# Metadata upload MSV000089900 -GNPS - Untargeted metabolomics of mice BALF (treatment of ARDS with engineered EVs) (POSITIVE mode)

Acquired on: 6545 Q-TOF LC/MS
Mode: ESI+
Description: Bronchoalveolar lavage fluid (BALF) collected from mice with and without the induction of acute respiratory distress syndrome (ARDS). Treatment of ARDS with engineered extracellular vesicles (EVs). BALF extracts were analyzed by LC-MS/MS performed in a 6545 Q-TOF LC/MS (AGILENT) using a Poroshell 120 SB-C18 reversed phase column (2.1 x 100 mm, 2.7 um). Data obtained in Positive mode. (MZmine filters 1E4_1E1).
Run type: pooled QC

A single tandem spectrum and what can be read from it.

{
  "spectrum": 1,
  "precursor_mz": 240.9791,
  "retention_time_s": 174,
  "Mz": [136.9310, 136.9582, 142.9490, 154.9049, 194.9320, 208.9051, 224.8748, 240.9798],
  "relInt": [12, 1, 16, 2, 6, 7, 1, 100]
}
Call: Likely inorganic or metal-containing ion.
